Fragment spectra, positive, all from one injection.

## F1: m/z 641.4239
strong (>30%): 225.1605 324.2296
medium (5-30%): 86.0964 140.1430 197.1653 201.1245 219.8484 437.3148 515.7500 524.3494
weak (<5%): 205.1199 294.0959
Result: Low-mass fragments fit 140.1430 C9H18N+, 86.0964 C5H12N+. Commonly read as 86.0964 (leucine or isoleucine immonium), though other structures fit. Elutes at 6.0 min.

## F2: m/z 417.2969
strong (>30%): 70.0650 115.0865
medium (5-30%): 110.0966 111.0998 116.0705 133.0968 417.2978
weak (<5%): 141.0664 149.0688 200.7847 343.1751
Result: Ranked ion formulas (unconfirmed): C21H41N2O6+ 0.82. Top candidate: [M+H]+ of C21H40N2O6. Assuming C21H41N2O6+: assigned ions: 141.0664 C6H9N2O2+, 133.0968 C5H13N2O2+, 116.0705 C5H10NO2+, 115.0865 C5H11N2O+, 110.0966 C7H12N+, 70.0650 C4H8N+. Elutes at 6.0 min.

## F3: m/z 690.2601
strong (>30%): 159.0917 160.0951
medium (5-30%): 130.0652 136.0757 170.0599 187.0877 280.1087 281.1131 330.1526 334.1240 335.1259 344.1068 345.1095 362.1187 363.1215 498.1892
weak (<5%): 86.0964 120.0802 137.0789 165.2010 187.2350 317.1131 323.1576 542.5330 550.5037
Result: Likely formula C35H39N5O8S ([M+H]+, ion C35H40N5O8S+). Class: Polypeptides. Elutes at 6.1 min.
Ranked candidates for C35H39N5O8S [M+H]+: CS(=O)CCC(NC=O)C(=O)NC(Cc1c[nH]c2ccccc12)C(=O)NC(Cc1ccc(O)cc1)C(=O)NC(Cc1ccccc1)C(=O)O (in silico) 0.15 | not listed 0.85
Peak assignments: 130.0652 C9H8N+ | 136.0757 C8H10NO+ | 159.0917 C10H11N2+ | 281.1131 C13H17N2O5+ | 330.1526 C19H24NO2S+ | 345.1095 C17H17N2O6+

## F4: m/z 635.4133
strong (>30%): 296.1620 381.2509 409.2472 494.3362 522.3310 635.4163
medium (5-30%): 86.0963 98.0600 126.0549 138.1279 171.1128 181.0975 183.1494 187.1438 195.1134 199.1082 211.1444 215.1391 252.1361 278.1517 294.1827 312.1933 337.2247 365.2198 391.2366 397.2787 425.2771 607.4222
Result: Low-mass fragments fit 171.1128 C8H15N2O2+, 138.1279 C9H16N+, 126.0549 C6H8NO2+, 98.0600 C5H8NO+, 86.0963 C5H12N+. Commonly read as 86.0963 (leucine or isoleucine immonium), though other structures fit. Elutes at 5.9 min.

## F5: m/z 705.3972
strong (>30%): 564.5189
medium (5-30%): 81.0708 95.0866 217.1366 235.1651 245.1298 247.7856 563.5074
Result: Ion formula C36H54N6NaO7+; adduct and structure open. Another ion of the same compound would help confirm this. Much of the strong signal is not assigned to this ion. Elutes at 6.1 min.

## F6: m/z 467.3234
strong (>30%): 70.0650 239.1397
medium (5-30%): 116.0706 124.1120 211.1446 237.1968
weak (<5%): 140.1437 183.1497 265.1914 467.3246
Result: Ranked ion formulas (unconfirmed): C24H43N4O5+ 0.51. Top candidate: [M+H]+ of C24H42N4O5. Assuming C24H43N4O5+: assigned ions: 239.1397 C12H19N2O3+, 237.1968 C14H25N2O+, 211.1446 C11H19N2O2+, 183.1497 C10H19N2O+, 124.1120 C8H14N+, 116.0706 C5H10NO2+, 70.0650 C4H8N+. Elutes at 6.0 min.

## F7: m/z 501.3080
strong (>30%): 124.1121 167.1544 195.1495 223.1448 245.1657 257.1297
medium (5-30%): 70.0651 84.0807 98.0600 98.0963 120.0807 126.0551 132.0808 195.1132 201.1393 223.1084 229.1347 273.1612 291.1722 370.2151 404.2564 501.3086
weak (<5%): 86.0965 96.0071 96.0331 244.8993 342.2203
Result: Ranked ion formulas (unconfirmed): C27H41N4O5+ 0.14. Low-mass fragments fit 167.1544 C10H19N2+, 132.0808 C9H10N+, 126.0551 C6H8NO2+, 124.1121 C8H14N+, 120.0807 C8H10N+, 98.0963 C6H12N+, 98.0600 C5H8NO+, 84.0807 C5H10N+, 70.0651 C4H8N+. Commonly read as 84.0807 (lysine or pipecolate immonium), 70.0651 (proline immonium), though other structures fit. Elutes at 6.1 min.

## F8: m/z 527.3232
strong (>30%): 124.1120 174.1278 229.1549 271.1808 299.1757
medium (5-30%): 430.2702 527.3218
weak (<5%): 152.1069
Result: Tentative composition C29H43N4O5+. Elutes at 6.3 min.
Peak assignments: 124.1120 C8H14N+ | 174.1278 C12H16N+ | 229.1549 C11H21N2O3+ | 271.1808 C17H23N2O+ | 299.1757 C18H23N2O2+ | 430.2702 C24H36N3O4+ (loss of C5H7NO) | 527.3218 C29H43N4O5+ precursor

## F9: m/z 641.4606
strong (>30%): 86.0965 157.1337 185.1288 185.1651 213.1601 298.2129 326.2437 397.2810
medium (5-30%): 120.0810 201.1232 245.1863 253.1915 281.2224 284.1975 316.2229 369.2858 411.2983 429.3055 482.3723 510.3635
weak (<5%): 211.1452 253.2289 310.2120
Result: Tentatively CCC(C)C(N)C(=O)NC(C(=O)NC(C)C(=O)NC(C(=O)NC(CC(C)C)C(=O)NC(C(=O)O)C(C)CC)C(C)CC)C(C)C or a related isomer (C32H60N6O7, [M+H]+). Class: Carboxylic acids and derivatives. Elutes at 6.1 min.
Peak assignments: 86.0965 C5H12N+ | 120.0810 C8H10N+ | 157.1337 C8H17N2O+ | 185.1288 C9H17N2O2+ | 185.1651 C10H21N2O+ | 201.1232 C9H17N2O3+ | 213.1601 C11H21N2O2+ | 245.1863 C12H25N2O3+ | 253.1915 C14H25N2O2+ | 281.2224 C16H29N2O2+ | 284.1975 C14H26N3O3+ | 298.2129 C15H28N3O3+ | 316.2229 C15H30N3O4+ | 326.2437 C17H32N3O3+ | 369.2858 C19H37N4O3+ | 397.2810 C20H37N4O4+ | 429.3055 C21H41N4O5+ | 510.3635 C26H48N5O5+

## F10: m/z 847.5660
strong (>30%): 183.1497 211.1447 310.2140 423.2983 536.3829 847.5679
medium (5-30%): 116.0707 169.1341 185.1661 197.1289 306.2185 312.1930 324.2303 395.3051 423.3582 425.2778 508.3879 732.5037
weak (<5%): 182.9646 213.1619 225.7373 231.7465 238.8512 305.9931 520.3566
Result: Low-mass fragments fit 169.1341 C9H17N2O+, 116.0707 C5H10NO2+. Elutes at 6.1 min.

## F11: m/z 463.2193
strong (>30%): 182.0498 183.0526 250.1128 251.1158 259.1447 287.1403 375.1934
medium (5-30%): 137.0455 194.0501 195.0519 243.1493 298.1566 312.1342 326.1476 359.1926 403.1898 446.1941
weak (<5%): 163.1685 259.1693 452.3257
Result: Tentative composition C22H31N4O7+. A better scan would help confirm this. Elutes at 6.0 min.
Peak assignments: 183.0526 C8H9NO4+• | 195.0519 C7H7N4O3+ | 243.1493 C15H19N2O+ | 251.1158 C13H17NO4+• | 259.1447 C15H19N2O2+ | 259.1693 C17H23O2+ | 287.1403 C16H19N2O3+ | 312.1342 C17H18N3O3+ | 359.1926 C15H27N4O6+ | 446.1941 C22H28N3O7+ (loss of NH3)

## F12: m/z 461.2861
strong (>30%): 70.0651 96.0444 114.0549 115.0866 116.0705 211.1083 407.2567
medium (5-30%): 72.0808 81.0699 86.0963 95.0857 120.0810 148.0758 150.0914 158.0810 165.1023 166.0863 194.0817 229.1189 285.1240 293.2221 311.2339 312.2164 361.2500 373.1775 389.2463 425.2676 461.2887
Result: Low-mass fragments fit 165.1023 C9H13N2O+, 150.0914 C9H12NO+, 120.0810 C8H10N+, 116.0705 C5H10NO2+, 115.0866 C5H11N2O+, 114.0549 C5H8NO2+, 96.0444 C5H6NO+, 95.0857 C7H11+, 86.0963 C5H12N+, 81.0699 C6H9+, 72.0808 C4H10N+, 70.0651 C4H8N+. Commonly read as 86.0963 (leucine or isoleucine immonium), 70.0651 (proline immonium), though other structures fit. Elutes at 6.2 min.

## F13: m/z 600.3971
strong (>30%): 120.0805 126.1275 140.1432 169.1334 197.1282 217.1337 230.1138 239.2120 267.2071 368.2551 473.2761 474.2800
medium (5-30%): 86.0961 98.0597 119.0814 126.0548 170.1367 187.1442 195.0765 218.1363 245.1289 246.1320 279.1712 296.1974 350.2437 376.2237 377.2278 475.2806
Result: Ranked ion formulas (unconfirmed): C29H54N5O8+ 0.11. Low-mass fragments fit 140.1432 C9H18N+, 126.1275 C8H16N+, 120.0805 C8H10N+, 119.0814 C4H11N2O2+, 86.0961 C5H12N+. Commonly read as 120.0805 (phenylalanine immonium), though other structures fit. Elutes at 6.1 min.

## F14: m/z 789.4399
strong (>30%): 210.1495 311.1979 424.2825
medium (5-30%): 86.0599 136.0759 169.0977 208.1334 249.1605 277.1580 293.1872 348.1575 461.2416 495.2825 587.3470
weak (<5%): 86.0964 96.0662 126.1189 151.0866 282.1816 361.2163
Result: Low-mass fragments fit 136.0759 C8H10NO+, 86.0599 C4H8NO+. Commonly read as 136.0759 (tyrosine immonium), though other structures fit. Elutes at 6.2 min.

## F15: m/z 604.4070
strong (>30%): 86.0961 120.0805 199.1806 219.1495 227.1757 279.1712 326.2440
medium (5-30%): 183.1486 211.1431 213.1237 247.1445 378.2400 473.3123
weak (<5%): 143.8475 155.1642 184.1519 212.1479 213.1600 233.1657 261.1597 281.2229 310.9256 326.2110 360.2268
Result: Tentatively CC(C)CC(N)C(=O)NC(CC(C)C)C(=O)NC(C(=O)NC(CC(C)C)C(=O)NC(Cc1ccccc1)C(=O)O)C(C)C or a related isomer (C32H53N5O6, [M+H]+). Class: Polypeptides. Elutes at 6.2 min.
Peak assignments: 86.0961 C5H12N+ | 120.0805 C8H10N+ | 183.1486 C10H19N2O+ | 199.1806 C11H23N2O+ | 213.1237 C10H17N2O3+ | 219.1495 C13H19N2O+ | 227.1757 C12H23N2O2+ | 233.1657 C14H21N2O+ | 247.1445 C14H19N2O2+ | 261.1597 C15H21N2O2+ | 279.1712 C15H23N2O3+ | 281.2229 C16H29N2O2+ | 326.2440 C17H32N3O3+ | 473.3123 C26H41N4O4+

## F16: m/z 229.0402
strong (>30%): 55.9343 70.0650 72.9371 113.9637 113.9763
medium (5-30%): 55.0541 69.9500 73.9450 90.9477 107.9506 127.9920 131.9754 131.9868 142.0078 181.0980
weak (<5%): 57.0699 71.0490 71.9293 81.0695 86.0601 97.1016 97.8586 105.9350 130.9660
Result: Reads as inorganic or metal-containing ion. Elutes at 6.1 min.

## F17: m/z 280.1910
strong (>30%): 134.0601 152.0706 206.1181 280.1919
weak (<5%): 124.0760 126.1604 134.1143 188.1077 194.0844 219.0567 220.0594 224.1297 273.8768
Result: Likely formula C16H25NO3 ([M+H]+, ion C16H26NO3+). Elutes at 6.3 min.
Peak assignments: 134.0601 C8H8NO+ | 152.0706 C8H10NO2+ | 206.1181 C12H16NO2+ (loss of C4H10O) | 280.1919 C16H26NO3+ precursor

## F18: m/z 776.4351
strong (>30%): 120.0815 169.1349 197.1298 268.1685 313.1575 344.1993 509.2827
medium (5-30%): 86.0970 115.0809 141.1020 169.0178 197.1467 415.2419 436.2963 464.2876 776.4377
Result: Likely formula C41H57N7O8 ([M+H]+, ion C41H58N7O8+). Class: Polypeptides. Elutes at 5.9 min.
Peak assignments: 86.0970 C5H12N+ | 120.0815 C8H10N+ | 141.1020 C7H13N2O+ | 415.2419 C32H31+ | 436.2963 C27H38N3O2+ | 464.2876 C23H38N5O5+ | 776.4377 C41H58N7O8+ precursor

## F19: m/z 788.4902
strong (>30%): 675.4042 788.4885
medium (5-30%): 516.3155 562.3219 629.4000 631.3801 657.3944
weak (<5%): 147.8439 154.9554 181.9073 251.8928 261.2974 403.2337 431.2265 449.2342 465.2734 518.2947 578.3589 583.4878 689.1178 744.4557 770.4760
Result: Likely formula C38H67N7O9 ([M+Na]+, ion C38H67N7NaO9+). Another ion of the same compound would help confirm this. Elutes at 5.9 min.
Peak assignments: 465.2734 C26H38N2NaO4+ | 675.4042 C32H56N6NaO8+ | 770.4760 C38H65N7NaO8+ (loss of H2O) | 788.4885 C38H67N7NaO9+ precursor

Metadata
Organism: Burkholderia
Mass spectrometer: Orbitrap ID-X
Study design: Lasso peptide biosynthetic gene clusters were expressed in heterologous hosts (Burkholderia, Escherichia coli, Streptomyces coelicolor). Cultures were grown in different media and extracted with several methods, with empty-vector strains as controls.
Extract: butanol
Method: Orbitrap ID-X LC-MS/MS
Medium: M20
Project: Non-targeted LC-MS/MS of culture extract of heterologous lasso peptide production strains
Repository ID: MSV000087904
